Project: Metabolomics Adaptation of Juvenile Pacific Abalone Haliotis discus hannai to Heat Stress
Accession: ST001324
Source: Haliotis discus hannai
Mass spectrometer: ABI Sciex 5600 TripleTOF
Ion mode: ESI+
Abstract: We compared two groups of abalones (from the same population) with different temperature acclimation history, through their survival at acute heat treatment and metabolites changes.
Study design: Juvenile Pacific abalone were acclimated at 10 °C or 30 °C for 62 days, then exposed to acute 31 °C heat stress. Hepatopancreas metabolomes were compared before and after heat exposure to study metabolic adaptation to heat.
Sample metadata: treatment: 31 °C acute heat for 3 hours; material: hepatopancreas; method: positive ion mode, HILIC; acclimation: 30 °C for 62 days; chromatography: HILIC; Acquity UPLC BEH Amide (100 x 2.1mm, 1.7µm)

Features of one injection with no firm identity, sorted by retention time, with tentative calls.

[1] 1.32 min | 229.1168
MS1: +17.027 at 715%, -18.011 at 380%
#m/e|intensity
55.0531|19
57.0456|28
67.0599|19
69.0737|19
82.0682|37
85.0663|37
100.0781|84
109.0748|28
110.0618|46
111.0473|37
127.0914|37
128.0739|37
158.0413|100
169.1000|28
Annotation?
Composition C10H17N2O4+; not identified further. Another ion of the same compound would help confirm this. Much of the strong signal is not assigned to this ion.

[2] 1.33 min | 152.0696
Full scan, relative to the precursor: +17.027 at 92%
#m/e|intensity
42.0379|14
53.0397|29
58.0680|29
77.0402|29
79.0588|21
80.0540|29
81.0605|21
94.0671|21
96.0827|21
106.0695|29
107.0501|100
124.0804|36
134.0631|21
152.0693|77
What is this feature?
Precursor loses CH3NO to 107.0501. Low-mass fragments fit 96.0827 C6H10N+, 53.0397 C4H5+. Formula: undetermined. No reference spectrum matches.

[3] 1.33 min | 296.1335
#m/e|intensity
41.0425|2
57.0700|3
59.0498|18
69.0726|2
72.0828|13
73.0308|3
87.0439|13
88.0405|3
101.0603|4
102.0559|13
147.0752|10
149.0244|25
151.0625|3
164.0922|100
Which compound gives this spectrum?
[M+H]+ of C12H17N5O4; probably n6-ethyladenosine, CCNc1ncnc2c1ncn2C1OC(CO)C(O)C1O or a near isomer.
Peaks:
- 59.0498 C3H7O+
- 72.0828 C4H10N+
- 87.0439 C4H7O2+
- 101.0603 C5H9O2+
- 102.0559 C4H8NO2+
- 149.0244 C8H5O3+
- 164.0922 C6H14NO4+
Chance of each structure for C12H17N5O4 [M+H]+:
- N6,N6-Dimethyladenosine, CN(C)c1ncnc2c1ncn2C1OC(CO)C(O)C1O (0.30)
- n6-ethyladenosine, CCNc1ncnc2c1ncn2C1OC(CO)C(O)C1O (0.10)
- something else (0.60)

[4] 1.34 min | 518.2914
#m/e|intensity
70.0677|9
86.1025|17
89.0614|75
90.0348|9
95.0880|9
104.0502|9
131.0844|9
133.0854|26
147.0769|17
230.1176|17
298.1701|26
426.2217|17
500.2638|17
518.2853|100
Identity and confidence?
Low-mass fragments fit 90.0348 C6H4N+, 89.0614 C4H9O2+. Commonly read as 89.0614 (polyethylene glycol unit), though other structures fit. Formula: undetermined. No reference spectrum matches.

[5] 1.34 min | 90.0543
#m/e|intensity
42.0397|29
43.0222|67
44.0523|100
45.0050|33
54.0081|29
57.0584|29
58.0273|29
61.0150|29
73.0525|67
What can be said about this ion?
C3H8NO2+; most likely C3H7NO2 as [M+H]+. No structure assigned.

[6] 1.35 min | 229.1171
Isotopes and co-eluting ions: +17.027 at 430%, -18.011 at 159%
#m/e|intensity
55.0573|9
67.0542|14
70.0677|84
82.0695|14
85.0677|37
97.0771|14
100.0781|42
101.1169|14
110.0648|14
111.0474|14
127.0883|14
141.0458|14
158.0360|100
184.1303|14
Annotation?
Composition C10H17N2O4+; not identified further. Another ion of the same compound would help confirm this. Much of the strong signal is not assigned to this ion.

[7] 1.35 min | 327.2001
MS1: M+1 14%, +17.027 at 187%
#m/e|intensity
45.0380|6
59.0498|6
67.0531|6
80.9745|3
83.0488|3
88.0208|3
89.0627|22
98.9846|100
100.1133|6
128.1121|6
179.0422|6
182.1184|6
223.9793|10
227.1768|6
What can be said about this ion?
Tentative composition C14H31O8+. This spectrum alone may not be enough to confirm it. Much of the strong signal is not assigned to this ion.

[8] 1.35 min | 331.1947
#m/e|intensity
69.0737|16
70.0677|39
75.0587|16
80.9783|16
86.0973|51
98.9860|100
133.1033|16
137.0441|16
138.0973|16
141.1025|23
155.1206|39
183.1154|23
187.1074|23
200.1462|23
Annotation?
Low-mass fragments fit 155.1206 C8H15N2O+, 86.0973 C5H12N+. Commonly read as 86.0973 (leucine or isoleucine immonium), though other structures fit. Formula: undetermined. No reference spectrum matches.

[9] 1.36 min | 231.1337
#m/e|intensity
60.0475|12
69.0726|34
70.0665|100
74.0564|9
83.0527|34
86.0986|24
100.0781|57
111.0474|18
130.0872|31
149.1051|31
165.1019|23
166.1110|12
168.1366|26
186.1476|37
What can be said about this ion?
Tentative composition C10H19N2O4+.
Peaks:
- 70.0665 C4H8N+
- 86.0986 C5H12N+
- 130.0872 C6H12NO2+

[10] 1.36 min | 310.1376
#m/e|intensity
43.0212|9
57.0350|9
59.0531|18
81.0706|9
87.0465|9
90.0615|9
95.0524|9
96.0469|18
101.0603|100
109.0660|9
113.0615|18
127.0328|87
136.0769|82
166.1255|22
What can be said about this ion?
Low-mass fragments fit 166.1255 C10H16NO+, 81.0706 C6H9+, 57.0350 C3H5O+. Formula: undetermined. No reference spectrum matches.

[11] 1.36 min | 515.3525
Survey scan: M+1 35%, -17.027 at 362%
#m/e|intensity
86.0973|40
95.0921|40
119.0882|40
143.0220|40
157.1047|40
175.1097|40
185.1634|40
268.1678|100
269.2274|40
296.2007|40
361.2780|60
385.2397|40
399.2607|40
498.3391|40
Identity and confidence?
Low-mass fragments fit 86.0973 C5H12N+. Commonly read as 86.0973 (leucine or isoleucine immonium), though other structures fit. Formula: undetermined. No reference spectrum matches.

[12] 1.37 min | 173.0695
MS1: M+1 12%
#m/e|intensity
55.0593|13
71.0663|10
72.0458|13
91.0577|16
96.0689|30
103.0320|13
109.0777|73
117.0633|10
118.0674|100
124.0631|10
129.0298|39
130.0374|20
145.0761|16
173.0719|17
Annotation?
Precursor loses CO to 145.0761. Low-mass fragments fit 109.0777 C6H9N2+, 72.0458 C3H6NO+. Formula: undetermined. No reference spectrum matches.

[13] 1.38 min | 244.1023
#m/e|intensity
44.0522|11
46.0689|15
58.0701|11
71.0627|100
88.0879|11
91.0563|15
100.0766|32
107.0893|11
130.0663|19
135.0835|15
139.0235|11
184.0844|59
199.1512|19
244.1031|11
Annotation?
Precursor loses C2H4O2 to 184.0844. Low-mass fragments fit 88.0879 C3H10N3+. Formula: undetermined. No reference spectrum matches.

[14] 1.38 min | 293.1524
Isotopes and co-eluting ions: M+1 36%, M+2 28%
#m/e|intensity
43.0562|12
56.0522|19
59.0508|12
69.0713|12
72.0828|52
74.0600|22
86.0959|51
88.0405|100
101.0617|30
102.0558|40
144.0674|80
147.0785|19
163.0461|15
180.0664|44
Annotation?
Low-mass fragments fit 102.0558 C4H8NO2+, 101.0617 C5H9O2+, 88.0405 C3H6NO2+, 86.0959 C5H12N+, 74.0600 C3H8NO+, 72.0828 C4H10N+, 69.0713 C5H9+, 59.0508 C3H7O+. Commonly read as 86.0959 (leucine or isoleucine immonium), though other structures fit. Formula: undetermined. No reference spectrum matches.

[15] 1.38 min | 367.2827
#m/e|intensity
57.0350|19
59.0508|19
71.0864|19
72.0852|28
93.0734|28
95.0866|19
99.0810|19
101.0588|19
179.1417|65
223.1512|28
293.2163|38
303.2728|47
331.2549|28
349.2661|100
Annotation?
Precursor loses CH2O2 + H2O to 303.2728. Low-mass fragments fit 95.0866 C7H11+, 71.0864 C5H11+, 59.0508 C3H7O+, 57.0350 C3H5O+. Formula: undetermined. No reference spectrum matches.
